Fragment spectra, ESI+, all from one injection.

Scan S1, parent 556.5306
strong (>30%): 556.5279 [C34H70NO4+ (precursor)] 311.2943 [C20H39O2+]
medium (5-30%): 283.2610 [C18H35O2+] 133.0845 45.0337 [C2H5O+] 55.0538 [C4H7+] 371.2265 312.2919 177.1105 97.0649 [C6H9O+]
weak (<5%): 181.1188 130.0838 190.9654 383.3241 384.8322
Annotation: Best ion formula, uncertain: C34H70NO4+. A better scan would help confirm this. Observed at 102.5 min.

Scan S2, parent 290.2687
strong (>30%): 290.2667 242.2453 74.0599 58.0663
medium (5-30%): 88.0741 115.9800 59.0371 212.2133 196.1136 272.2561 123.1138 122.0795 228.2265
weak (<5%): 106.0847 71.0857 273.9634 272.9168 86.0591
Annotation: Ion formula C16H36NO3+; adduct and structure open. A better scan would help confirm this. Observed at 102.5 min.

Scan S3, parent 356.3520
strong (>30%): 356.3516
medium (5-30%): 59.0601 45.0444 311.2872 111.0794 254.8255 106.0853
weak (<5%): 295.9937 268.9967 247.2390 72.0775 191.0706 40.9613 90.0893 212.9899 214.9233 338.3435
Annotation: Ion formula C22H46NO2+; adduct and structure open. A better scan would help confirm this. Observed at 102.6 min.

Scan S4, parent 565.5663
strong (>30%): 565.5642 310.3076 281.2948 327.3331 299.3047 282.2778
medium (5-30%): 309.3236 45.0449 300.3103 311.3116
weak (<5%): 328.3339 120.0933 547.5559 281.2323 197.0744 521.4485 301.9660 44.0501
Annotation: Ion formula C36H73N2O2+; adduct and structure open. Observed at 102.4 min.

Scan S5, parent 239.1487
strong (>30%): 45.0330 [C2H5O+] 89.0589 [C4H9O2+ (piece *CCOCCO)] 90.0415
medium (5-30%): 109.1007 [C8H13+] 85.1028 71.0863 [C5H11+] 126.0560 60.0460
Annotation: [M+H]+ of C10H22O6, probably pentaethylene glycol, OCCOCCOCCOCCOCCO. Likely class: Organooxygen compounds. Observed at 102.5 min.
Possible structures for C10H22O6 [M+H]+ (probability): pentaethylene glycol, OCCOCCOCCOCCOCCO 0.77; other 0.23

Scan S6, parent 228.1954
strong (>30%): 95.0843 [C7H11+] 83.0846 [C6H11+] 86.0606 [C4H8NO+] 67.0546 [C5H7+] 97.1003 [C7H13+] 95.0478 107.0850 [C8H11+] 93.0684 91.0537 [C7H7+]
medium (5-30%): 81.0693 [C6H9+] 43.0535 [C3H7+] 113.0604 [C6H9O2+] 141.0888 109.1009 [C8H13+] 69.0696 [C5H9+] 85.0619 150.1241 87.0783 93.0514 81.0342 [C5H5O+]
weak (<5%): 97.1301
Annotation: Ion C13H26NO2+, likely [M+H]+ of C13H25NO2; structure open. Observed at 102.7 min.

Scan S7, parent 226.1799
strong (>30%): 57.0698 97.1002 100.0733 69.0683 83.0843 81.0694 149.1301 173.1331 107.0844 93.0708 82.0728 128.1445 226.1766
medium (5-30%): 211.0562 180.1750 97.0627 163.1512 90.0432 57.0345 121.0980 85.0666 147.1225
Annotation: Ion formula C13H24NO2+; adduct and structure open. Observed at 102.5 min.

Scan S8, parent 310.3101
strong (>30%): 97.1021 [C7H13+] 57.0704 [C4H9+] 114.0902 [C6H12NO+]
medium (5-30%): 73.0378 100.0748 [C5H10NO+] 97.0636 72.0439 [C3H6NO+] 93.0663 83.0858 [C6H11+] 137.1255 95.0826 139.1120 [C9H15O+] 109.0986 139.1488 [C10H19+] 275.2658 293.2818 [C20H37O+] 85.0976 193.0619 142.1258
weak (<5%): 291.3253 107.0806
Annotation: Tentatively the lipid FA 20:1 amide (C20H39NO, [M+H]+). Observed at 102.8 min.

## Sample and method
Organism: Homo sapiens
Mass spectrometer: 6545 Q-TOF LC/MS
This injection: dose: 8 uL injection
Study: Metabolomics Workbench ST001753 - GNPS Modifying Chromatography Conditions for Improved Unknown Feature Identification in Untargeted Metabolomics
Keywords: GNPS
